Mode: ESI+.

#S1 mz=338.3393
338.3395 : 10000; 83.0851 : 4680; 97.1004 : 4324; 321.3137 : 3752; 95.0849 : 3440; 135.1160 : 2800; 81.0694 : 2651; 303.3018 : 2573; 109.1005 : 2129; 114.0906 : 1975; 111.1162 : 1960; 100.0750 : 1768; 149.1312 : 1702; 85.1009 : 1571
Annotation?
Ion C22H44NO+, likely [M+H]+ of C22H43NO; structure open. Class: Fatty Acyls. Confidence 0.98. RT = 7.1 min.
Fragment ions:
  338.3395 = C22H44NO+ (precursor)
  321.3137 = C22H41O+ loss of NH3
  303.3018 = C22H39+ loss of H2O + NH3
  149.1312 = C11H17+ loss of C11H27NO
  135.1160 = C10H15+
  114.0906 = C6H12NO+
  111.1162 = C8H15+
  109.1005 = C8H13+
  100.0750 = C5H10NO+
  97.1004 = C7H13+
  95.0849 = C7H11+
  85.1009 = C6H13+
  83.0851 = C6H11+
  81.0694 = C6H9+

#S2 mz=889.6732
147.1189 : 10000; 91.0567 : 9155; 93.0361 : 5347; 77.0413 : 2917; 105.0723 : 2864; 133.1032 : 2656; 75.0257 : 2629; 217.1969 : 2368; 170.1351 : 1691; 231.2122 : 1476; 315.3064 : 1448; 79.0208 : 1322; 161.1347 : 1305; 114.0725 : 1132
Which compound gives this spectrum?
No annotation. RT = 7.1 min

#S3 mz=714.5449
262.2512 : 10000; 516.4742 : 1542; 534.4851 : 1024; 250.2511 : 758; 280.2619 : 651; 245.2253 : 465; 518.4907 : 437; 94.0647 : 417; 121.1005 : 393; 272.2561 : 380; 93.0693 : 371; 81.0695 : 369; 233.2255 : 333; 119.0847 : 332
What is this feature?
A weak lead: HexCer 34:2;O3, C40H75NO9, [M+H]+. Confidence 0.63. RT = 7.1 min.
Fragment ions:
  534.4851 = C34H64NO3+ loss of C6H12O6
  518.4907 = C34H64NO2+ loss of C6H12O7
  516.4742 = C34H62NO2+ loss of C6H14O7
  280.2619 = C18H34NO+
  262.2512 = C18H32N+
  250.2511 = C17H32N+
  245.2253 = C18H29+
  94.0647 = C6H8N+

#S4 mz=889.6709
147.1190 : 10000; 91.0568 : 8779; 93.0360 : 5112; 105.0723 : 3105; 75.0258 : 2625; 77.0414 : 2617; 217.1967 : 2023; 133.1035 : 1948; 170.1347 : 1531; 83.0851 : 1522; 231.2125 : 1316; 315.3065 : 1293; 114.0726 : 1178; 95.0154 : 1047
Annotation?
By mass alone: 83.0851 C6H11+. RT = 7.1 min

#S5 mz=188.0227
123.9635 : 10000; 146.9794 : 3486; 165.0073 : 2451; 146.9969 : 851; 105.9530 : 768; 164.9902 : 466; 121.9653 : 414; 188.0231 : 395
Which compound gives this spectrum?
Reads as iron adduct ion (FeC5H12N2O2+). Confidence 0.81. RT = 7.2 min

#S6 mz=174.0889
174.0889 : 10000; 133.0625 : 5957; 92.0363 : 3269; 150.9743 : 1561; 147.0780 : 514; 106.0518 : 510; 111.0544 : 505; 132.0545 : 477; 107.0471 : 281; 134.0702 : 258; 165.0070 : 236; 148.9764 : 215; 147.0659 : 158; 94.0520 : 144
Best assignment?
By mass alone: 132.0545 C7H6N3+. RT = 7.2 min

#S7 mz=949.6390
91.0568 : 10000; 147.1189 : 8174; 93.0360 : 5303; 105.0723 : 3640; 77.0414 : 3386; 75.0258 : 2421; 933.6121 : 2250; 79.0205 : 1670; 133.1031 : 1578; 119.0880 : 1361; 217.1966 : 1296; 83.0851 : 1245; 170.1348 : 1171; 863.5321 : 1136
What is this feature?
By mass alone: 83.0851 C6H11+. RT = 7.2 min

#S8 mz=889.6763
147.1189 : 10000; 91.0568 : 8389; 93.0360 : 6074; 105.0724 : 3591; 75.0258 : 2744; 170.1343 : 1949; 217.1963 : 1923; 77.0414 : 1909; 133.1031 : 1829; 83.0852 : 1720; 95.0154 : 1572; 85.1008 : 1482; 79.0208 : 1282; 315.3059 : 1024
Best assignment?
By mass alone: 85.1008 C6H13+, 83.0852 C6H11+. RT = 7.2 min

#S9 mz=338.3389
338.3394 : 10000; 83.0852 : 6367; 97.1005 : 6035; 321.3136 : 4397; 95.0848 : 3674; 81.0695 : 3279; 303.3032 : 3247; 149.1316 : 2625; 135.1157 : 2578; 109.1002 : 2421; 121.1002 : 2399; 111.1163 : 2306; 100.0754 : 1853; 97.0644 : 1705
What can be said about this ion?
Ion C22H44NO+, likely [M+H]+ of C22H43NO; structure open. Class: Fatty Acyls. Confidence 0.96. RT = 7.2 min.
Fragment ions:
  338.3394 = C22H44NO+ (precursor)
  321.3136 = C22H41O+ loss of NH3
  303.3032 = C22H39+ loss of H2O + NH3
  149.1316 = C11H17+ loss of C11H27NO
  135.1157 = C10H15+
  121.1002 = C9H13+
  111.1163 = C8H15+
  109.1002 = C8H13+
  100.0754 = C5H10NO+
  97.1005 = C7H13+
  97.0644 = C6H9O+
  95.0848 = C7H11+
  83.0852 = C6H11+
  81.0695 = C6H9+

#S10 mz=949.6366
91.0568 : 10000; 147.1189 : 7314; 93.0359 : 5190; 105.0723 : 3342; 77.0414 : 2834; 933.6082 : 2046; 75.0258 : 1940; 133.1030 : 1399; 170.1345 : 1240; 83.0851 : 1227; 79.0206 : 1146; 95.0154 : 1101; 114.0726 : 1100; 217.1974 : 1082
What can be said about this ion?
By mass alone: 83.0851 C6H11+. RT = 7.2 min

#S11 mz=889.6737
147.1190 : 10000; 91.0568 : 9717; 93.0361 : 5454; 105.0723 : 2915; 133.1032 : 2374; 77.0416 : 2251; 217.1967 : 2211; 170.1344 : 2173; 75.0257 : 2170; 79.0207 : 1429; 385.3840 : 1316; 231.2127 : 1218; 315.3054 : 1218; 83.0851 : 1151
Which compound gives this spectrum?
By mass alone: 83.0851 C6H11+. RT = 7.2 min

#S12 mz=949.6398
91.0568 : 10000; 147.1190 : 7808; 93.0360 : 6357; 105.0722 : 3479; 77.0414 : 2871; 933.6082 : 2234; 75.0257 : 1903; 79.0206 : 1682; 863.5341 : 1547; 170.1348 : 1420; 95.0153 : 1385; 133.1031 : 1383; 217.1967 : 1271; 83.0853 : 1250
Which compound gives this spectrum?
By mass alone: 83.0853 C6H11+. RT = 7.3 min

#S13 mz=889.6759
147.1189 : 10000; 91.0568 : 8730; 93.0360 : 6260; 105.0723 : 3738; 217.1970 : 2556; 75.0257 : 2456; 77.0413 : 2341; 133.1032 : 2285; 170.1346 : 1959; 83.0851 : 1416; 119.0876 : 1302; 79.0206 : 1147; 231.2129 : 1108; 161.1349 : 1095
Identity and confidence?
By mass alone: 83.0851 C6H11+. RT = 7.3 min

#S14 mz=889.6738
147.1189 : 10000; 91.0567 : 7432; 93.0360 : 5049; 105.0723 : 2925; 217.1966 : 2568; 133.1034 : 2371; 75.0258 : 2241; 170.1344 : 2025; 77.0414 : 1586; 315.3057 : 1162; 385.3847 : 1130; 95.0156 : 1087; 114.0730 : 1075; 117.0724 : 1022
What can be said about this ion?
No annotation. RT = 7.3 min

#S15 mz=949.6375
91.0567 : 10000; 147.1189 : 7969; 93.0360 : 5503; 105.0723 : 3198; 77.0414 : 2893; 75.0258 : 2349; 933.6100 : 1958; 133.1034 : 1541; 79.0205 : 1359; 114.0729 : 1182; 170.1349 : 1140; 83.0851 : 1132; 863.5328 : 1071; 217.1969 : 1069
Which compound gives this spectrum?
By mass alone: 83.0851 C6H11+. RT = 7.3 min

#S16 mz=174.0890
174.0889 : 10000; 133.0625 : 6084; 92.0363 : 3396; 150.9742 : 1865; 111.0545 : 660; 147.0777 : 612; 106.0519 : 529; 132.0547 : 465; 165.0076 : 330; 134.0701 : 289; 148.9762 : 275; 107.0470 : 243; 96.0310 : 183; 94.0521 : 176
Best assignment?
Losses from the precursor: HCN to 147.0777. By mass alone: 132.0547 C7H6N3+. RT = 7.3 min

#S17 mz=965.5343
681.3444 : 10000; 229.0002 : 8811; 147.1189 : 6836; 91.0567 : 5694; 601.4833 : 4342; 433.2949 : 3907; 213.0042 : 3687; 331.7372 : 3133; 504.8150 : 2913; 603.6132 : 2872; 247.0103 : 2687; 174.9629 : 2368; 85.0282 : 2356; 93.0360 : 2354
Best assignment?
By mass alone: 85.0282 C4H5O2+. RT = 7.4 min

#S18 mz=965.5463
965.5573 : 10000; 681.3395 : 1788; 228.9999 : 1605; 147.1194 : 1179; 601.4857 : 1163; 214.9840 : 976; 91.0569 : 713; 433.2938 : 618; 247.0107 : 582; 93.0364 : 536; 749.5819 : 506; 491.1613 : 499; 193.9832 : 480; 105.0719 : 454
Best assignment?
Unknown. RT = 7.4 min

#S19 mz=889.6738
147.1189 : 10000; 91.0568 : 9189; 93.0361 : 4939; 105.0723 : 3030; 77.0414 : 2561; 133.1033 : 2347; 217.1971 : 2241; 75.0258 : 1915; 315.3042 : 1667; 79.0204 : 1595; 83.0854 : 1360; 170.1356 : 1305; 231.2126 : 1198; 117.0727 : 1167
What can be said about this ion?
By mass alone: 83.0854 C6H11+. RT = 7.4 min

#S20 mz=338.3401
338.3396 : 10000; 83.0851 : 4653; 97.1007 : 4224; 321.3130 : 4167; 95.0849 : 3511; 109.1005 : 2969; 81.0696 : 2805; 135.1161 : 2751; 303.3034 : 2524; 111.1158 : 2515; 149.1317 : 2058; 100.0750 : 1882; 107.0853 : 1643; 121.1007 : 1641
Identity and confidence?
Ion C22H44NO+, likely [M+H]+ of C22H43NO; structure open. Class: Fatty Acyls. Confidence 0.97. RT = 7.4 min.
Fragment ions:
  338.3396 = C22H44NO+ (precursor)
  321.3130 = C22H41O+ loss of NH3
  303.3034 = C22H39+ loss of H2O + NH3
  149.1317 = C11H17+ loss of C11H27NO
  135.1161 = C10H15+
  121.1007 = C9H13+
  111.1158 = C8H15+
  109.1005 = C8H13+
  107.0853 = C8H11+
  100.0750 = C5H10NO+
  97.1007 = C7H13+
  95.0849 = C7H11+
  83.0851 = C6H11+
  81.0696 = C6H9+

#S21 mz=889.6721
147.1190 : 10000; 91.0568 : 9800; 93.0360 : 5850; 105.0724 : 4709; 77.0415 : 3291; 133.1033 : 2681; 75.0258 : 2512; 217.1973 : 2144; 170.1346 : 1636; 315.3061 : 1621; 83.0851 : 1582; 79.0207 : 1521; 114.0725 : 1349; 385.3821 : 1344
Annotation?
By mass alone: 83.0851 C6H11+. RT = 7.4 min

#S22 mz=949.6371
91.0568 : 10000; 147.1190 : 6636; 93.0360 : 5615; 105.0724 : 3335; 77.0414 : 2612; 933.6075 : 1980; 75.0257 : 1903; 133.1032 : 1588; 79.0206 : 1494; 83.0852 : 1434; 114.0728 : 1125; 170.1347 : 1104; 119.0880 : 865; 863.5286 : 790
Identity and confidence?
By mass alone: 83.0852 C6H11+. RT = 7.5 min

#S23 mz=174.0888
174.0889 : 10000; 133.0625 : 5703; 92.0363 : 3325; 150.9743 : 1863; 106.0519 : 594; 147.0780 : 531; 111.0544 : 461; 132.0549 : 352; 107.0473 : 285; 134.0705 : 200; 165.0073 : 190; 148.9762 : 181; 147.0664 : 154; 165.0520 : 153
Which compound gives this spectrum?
By mass alone: 132.0549 C7H6N3+. RT = 7.5 min

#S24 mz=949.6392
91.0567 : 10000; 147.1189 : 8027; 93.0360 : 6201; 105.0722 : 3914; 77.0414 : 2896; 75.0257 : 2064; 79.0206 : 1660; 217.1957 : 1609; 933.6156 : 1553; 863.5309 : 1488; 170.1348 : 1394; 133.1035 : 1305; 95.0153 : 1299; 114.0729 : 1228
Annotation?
Unknown. RT = 7.5 min

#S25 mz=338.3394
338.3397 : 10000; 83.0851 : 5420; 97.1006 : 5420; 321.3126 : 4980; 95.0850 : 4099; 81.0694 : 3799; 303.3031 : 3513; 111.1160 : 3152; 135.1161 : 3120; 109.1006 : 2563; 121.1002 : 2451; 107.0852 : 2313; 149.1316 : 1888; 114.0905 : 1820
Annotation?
Ion C22H44NO+, likely [M+H]+ of C22H43NO; structure open. Confidence 0.97. RT = 7.5 min.
Fragment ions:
  338.3397 = C22H44NO+ (precursor)
  321.3126 = C22H41O+ loss of NH3
  303.3031 = C22H39+ loss of H2O + NH3
  149.1316 = C11H17+ loss of C11H27NO
  135.1161 = C10H15+
  121.1002 = C9H13+
  114.0905 = C6H12NO+
  111.1160 = C8H15+
  109.1006 = C8H13+
  107.0852 = C8H11+
  97.1006 = C7H13+
  95.0850 = C7H11+
  83.0851 = C6H11+
  81.0694 = C6H9+

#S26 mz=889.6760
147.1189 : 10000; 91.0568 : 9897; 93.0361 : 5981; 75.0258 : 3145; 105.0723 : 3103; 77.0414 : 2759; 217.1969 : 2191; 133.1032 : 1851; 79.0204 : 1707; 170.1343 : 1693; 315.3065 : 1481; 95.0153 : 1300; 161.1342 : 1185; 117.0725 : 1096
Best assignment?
No confident match or formula. RT = 7.5 min

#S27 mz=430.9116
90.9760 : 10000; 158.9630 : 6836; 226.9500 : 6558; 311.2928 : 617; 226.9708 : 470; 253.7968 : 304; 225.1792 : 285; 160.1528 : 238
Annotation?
Reads as salt cluster ion (C6H6O12Na7+). Confidence 0.84. RT = 7.5 min

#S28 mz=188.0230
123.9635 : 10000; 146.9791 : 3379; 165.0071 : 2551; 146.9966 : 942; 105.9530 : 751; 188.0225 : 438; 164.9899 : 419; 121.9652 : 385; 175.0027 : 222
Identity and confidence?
Reads as iron adduct ion (FeC5H12N2O2+). Confidence 0.81. RT = 7.5 min

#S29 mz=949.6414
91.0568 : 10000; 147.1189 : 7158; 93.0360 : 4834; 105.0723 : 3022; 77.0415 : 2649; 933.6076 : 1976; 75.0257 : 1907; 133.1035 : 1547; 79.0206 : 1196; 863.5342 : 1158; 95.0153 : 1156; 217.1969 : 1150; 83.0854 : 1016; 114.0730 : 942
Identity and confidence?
By mass alone: 83.0854 C6H11+. RT = 7.6 min

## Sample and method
Species: Cucumis melo
Instrument: Q Exactive
Preparation in this study: Radicles extracted with methanol; C18 UHPLC (Kinetex 50x2 mm) with water/acetonitrile + 0.1% formic acid gradient; Q-Exactive positive-mode data-dependent MS/MS.
Study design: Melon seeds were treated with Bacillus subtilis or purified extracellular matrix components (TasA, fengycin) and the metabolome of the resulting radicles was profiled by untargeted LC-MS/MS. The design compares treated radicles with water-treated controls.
Run details: material: seed radicle; treatment: fengycin
Title: Bacterized roots 3 (missing samples)
Keywords: roots, non-targeted metabolomics, roote-microbe-interaction
MassIVE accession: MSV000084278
